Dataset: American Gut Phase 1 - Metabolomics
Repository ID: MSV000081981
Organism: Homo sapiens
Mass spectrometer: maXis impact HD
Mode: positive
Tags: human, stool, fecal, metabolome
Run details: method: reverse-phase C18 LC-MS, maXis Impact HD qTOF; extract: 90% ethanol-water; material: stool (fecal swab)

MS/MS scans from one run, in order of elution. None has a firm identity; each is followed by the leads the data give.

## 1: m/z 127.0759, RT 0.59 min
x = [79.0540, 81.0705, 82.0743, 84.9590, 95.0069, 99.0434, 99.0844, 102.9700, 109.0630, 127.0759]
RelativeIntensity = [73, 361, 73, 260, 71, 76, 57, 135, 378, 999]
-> Composition C7H11O2+; not identified further. This scan alone may not settle the call.

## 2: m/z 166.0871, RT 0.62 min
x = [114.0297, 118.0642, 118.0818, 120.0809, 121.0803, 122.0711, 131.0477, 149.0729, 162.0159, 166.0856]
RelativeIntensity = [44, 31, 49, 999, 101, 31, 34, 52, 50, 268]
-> Tentatively Phenylalanine, NC(Cc1ccccc1)C(=O)O (C9H11NO2, [M+H]+). This scan alone may not settle the call.
Annotated peaks: 166.0856 C9H12NO2+ (precursor); 120.0809 C8H10N+ (CH2O2 lost)
Chance of each structure for C9H11NO2 [M+H]+: Phenylalanine, NC(Cc1ccccc1)C(=O)O: 55%; something else: 45%

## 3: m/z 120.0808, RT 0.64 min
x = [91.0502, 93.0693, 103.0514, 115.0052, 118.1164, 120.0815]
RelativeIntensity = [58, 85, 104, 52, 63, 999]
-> Composition C8H10N+; not identified further.

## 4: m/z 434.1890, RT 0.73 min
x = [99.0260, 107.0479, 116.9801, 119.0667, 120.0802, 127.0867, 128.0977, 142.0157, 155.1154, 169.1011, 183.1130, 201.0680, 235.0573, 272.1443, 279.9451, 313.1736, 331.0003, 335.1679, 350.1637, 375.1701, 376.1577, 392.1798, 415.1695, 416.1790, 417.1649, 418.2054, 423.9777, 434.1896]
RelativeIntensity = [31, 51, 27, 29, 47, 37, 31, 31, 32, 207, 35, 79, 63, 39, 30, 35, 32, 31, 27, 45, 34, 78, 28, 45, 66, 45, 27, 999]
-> Precursor loses H2O to 416.1790. Formula candidates: C25H28N3O2S+ (score 0.50, explains 82%); C19H29N3NaO7+ (score 0.08, explains 82%). If right, neutral C25H27N3O2S, [M+H]+. Assuming C25H28N3O2S+: peaks explained: 417.1649 C25H25N2O2S+, 416.1790 C25H26N3OS+, 350.1637 C24H20N3+, 313.1736 C19H25N2S+, 272.1443 C20H18N+, 235.0573 C16H11S+, 201.0680 C8H13N2O2S+, 183.1130 C9H15N2O2+, 169.1011 C13H13+, 127.0867 C6H11N2O+, 120.0802 C8H10N+, 99.0260 C5H7S+.

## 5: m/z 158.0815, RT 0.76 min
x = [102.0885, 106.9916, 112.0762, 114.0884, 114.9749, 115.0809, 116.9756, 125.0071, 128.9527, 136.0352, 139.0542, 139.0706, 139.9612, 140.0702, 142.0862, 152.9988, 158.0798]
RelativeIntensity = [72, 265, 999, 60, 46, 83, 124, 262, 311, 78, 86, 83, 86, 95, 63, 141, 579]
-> Likely formula C7H11NO3 ([M+H]+, ion C7H12NO3+).

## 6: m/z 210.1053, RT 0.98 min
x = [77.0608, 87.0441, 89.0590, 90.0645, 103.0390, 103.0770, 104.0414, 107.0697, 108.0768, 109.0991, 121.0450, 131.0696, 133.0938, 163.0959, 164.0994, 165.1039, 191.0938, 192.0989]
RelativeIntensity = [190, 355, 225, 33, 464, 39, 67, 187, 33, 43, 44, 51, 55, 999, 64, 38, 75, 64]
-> No confident match or formula.

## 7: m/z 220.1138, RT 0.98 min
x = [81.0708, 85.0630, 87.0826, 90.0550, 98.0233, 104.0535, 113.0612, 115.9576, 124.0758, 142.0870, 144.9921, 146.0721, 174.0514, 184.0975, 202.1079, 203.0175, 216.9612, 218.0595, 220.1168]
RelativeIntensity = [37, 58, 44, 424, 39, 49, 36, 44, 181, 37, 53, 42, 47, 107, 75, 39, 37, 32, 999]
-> Not annotated.

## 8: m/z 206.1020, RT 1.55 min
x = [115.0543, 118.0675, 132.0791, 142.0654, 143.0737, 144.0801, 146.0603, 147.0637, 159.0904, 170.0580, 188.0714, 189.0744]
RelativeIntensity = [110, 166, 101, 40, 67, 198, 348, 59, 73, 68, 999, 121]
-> Tentative composition C8H16NO5+. The call may need more than this one scan. Some main peaks are unassigned, so the spectrum may be mixed.

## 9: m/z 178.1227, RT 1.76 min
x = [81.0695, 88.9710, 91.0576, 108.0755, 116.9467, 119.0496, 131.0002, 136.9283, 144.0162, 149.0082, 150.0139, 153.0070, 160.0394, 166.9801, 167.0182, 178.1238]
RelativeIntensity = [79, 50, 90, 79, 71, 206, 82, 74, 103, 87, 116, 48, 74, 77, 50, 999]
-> Tentative composition C11H16NO+.

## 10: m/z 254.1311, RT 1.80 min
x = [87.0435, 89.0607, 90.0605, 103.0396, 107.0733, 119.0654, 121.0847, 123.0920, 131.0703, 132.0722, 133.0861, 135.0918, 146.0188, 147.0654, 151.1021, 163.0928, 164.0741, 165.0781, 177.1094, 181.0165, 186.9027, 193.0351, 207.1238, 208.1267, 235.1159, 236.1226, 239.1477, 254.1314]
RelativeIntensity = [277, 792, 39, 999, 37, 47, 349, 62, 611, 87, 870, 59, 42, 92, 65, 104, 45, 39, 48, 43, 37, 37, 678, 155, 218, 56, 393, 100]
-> By mass alone: 123.0920 C7H11N2+.

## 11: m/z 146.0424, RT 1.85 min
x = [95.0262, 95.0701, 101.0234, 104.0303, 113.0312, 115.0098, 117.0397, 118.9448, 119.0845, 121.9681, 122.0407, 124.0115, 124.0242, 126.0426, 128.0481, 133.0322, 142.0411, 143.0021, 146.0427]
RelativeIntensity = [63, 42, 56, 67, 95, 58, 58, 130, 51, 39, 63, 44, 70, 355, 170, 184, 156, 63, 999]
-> Unknown.

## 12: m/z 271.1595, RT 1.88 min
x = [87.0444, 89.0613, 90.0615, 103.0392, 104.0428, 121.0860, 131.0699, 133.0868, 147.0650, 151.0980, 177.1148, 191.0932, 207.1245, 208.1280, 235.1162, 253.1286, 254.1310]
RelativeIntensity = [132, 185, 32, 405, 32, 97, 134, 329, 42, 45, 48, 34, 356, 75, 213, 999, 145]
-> Unassigned.

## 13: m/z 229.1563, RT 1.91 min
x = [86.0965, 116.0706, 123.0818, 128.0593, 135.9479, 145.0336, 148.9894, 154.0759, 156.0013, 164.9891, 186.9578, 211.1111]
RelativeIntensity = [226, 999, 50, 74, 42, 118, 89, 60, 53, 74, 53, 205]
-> By mass alone: 116.0706 C5H10NO2+, 86.0965 C5H12N+. Possible markers: 86.0965 (leucine or isoleucine immonium).

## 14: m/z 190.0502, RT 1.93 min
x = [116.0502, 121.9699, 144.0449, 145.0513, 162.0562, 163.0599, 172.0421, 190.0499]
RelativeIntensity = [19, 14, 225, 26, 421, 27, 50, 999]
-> Composition C10H8NO3+; not identified further. This scan alone may not settle the call.

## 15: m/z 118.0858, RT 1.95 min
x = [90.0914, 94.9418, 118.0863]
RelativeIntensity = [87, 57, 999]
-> Tentative composition C5H12NO2+. This scan alone may not settle the call.
Annotated peaks: 118.0863 C5H12NO2+ (precursor); 90.0914 C4H12NO+ (CO lost)
